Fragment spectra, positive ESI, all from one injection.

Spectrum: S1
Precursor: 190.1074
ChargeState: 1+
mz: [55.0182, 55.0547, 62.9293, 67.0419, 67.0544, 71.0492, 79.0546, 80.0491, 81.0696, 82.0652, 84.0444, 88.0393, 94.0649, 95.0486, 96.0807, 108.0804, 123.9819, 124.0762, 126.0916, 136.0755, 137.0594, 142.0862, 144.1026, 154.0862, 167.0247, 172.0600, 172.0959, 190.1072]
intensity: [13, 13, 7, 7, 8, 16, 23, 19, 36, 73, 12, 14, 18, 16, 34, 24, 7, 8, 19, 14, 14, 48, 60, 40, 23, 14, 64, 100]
By mass alone: 144.1026 C7H14NO2+, 142.0862 C7H12NO2+, 126.0916 C7H12NO+, 124.0762 C7H10NO+, 96.0807 C6H10N+, 88.0393 C3H6NO2+, 84.0444 C4H6NO+, 82.0652 C5H8N+, 81.0696 C6H9+, 71.0492 C4H7O+, 67.0544 C5H7+, 55.0547 C4H7+, 55.0182 C3H3O+. Possible markers: 84.0444 (glutamate or glutamine fragment). No confident formula. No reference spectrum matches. Retention time: 691 s.

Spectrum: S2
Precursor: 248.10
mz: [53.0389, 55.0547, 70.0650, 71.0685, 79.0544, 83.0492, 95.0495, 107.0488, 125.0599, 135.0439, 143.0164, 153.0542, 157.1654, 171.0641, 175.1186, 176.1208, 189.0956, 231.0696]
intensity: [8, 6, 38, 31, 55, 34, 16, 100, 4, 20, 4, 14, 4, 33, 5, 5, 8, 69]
By mass alone: 107.0488 C7H7O+, 95.0495 C6H7O+, 83.0492 C5H7O+, 79.0544 C6H7+, 70.0650 C4H8N+, 55.0547 C4H7+, 53.0389 C4H5+. Possible markers: 70.0650 (proline immonium). No confident formula. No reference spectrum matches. Retention time: 692 s.

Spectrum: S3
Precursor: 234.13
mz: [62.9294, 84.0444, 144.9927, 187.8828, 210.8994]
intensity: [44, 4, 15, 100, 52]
Reads as inorganic or metal-containing ion. Retention time: 692 s.

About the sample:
Source: Homo sapiens
MS platform: Q Exactive
Extract: chloroform/methanol/water (1:3:1)
Method: pHILIC, Q Exactive, positive mode MS/MS
Smoking: NonSmoker
Clinical group: resistant hypertension patients
Material: urine
Data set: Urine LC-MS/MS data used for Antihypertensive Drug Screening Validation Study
